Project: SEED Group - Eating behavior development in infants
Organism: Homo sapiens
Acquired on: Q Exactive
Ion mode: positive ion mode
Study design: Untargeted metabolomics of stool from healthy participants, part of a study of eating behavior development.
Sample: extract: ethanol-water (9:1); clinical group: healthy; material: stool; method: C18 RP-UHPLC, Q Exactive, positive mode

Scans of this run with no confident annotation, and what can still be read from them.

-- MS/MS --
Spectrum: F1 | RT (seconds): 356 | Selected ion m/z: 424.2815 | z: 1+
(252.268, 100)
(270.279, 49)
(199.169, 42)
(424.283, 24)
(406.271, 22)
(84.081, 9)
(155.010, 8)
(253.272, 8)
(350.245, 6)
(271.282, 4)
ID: A weak lead: LPE O-15:1, C20H42NO6P, [M+H]+.
Peaks:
  424.283 C20H43NO6P+ (precursor)
  406.271 C20H41NO5P+ (H2O lost)
  350.245 C17H37NO4P+ (C3H6O2 lost)
  270.279 C17H36NO+ (C3H7O5P lost)
  252.268 C17H34N+ (C3H9O6P lost)
  199.169 C12H23O2+
  155.010 C3H8O5P+
  84.081 C5H10N+

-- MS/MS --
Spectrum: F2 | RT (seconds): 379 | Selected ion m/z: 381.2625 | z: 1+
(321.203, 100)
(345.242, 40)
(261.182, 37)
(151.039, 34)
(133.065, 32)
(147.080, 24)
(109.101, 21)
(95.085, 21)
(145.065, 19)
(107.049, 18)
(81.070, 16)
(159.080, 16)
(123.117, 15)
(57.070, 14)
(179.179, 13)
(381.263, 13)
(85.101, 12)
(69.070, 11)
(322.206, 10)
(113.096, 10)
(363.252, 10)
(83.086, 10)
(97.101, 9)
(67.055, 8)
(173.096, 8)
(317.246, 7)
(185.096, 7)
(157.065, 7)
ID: Likely formula C22H36O5 ([M+H]+, ion C22H37O5+). Likely class: Fatty Acyls.
Peaks:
  381.263 C22H37O5+ (precursor)
  363.252 C22H35O4+ (H2O lost)
  345.242 C22H33O3+ (2 H2O lost)
  317.246 C21H33O2+ (CH2O2 + H2O lost)
  185.096 C13H13O+ (C9H24O4 lost)
  179.179 C13H23+
  173.096 C12H13O+
  159.080 C11H11O+
  157.065 C11H9O+
  151.039 C8H7O3+
  147.080 C10H11O+
  145.065 C10H9O+
  133.065 C9H9O+
  123.117 C9H15+
  113.096 C7H13O+
  109.101 C8H13+
  107.049 C7H7O+
  97.101 C7H13+
  95.085 C7H11+
  85.101 C6H13+
  83.086 C6H11+
  81.070 C6H9+
  69.070 C5H9+
  67.055 C5H7+
  57.070 C4H9+
Possible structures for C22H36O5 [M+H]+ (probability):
  2-(8,9-dihydroxypentadecyl)-6-hydroxybenzoic acid, CCCCCCC(O)C(O)CCCCCCCc1cccc(O)c1C(=O)O (in silico): 12%
  something else: 88%

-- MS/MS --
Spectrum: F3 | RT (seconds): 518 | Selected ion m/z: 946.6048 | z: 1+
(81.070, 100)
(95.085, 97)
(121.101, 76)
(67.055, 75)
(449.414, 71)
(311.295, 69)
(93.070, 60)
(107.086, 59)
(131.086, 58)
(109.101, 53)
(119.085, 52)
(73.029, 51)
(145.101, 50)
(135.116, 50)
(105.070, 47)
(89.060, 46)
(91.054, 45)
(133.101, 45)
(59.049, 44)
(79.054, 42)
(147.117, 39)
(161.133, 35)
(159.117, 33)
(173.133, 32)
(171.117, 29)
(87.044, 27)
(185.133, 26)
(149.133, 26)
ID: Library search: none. No confident formula. Small ions: 173.133 C13H17+, 171.117 C13H15+, 161.133 C12H17+, 159.117 C12H15+, 149.133 C11H17+, 147.117 C11H15+, 145.101 C11H13+, 135.116 C10H15+, 131.086 C10H11+, 119.085 C9H11+, 109.101 C8H13+, 107.086 C8H11+, 105.070 C8H9+, 95.085 C7H11+, 93.070 C7H9+, 91.054 C7H7+, 89.060 C4H9O2+, 87.044 C4H7O2+, 81.070 C6H9+, 79.054 C6H7+, 73.029 C3H5O2+, 67.055 C5H7+, 59.049 C3H7O+.
